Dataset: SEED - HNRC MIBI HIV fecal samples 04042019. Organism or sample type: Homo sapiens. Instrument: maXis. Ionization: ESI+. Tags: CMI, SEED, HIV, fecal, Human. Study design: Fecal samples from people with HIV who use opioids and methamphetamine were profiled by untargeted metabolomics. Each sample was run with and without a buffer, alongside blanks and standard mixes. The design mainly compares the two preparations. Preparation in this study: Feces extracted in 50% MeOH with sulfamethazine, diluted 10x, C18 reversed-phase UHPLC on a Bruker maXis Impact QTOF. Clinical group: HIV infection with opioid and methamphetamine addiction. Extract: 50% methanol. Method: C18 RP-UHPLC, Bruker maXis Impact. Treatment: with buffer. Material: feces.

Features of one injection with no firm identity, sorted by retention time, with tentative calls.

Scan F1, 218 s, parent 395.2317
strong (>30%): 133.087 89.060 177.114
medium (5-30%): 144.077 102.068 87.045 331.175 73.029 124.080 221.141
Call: By mass alone: 89.060 C4H9O2+, 87.045 C4H7O2+, 73.029 C3H5O2+.

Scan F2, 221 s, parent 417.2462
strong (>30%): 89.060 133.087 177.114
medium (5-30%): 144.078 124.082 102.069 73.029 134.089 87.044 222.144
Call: Likely magnesium adduct ion: MgC13H37N4O9+.

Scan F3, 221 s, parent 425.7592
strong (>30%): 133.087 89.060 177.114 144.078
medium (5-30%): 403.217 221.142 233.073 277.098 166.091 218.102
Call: By mass alone: 89.060 C4H9O2+.

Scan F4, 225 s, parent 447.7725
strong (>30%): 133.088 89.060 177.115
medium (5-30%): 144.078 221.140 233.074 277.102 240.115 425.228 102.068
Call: By mass alone: 89.060 C4H9O2+.

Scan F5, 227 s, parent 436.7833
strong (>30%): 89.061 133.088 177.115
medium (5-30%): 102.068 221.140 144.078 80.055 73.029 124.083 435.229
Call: By mass alone: 73.029 C3H5O2+.

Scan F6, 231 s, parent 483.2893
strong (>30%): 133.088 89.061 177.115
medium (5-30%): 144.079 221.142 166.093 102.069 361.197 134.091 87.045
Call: By mass alone: 89.061 C4H9O2+, 87.045 C4H7O2+.

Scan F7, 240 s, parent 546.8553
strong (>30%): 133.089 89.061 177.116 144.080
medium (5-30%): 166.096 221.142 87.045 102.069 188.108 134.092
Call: By mass alone: 144.080 C10H10N+, 87.045 C4H7O2+.

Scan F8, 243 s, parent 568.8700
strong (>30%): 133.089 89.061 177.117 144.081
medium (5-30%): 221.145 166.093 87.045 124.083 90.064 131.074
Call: By mass alone: 144.081 C10H10N+, 87.045 C4H7O2+.
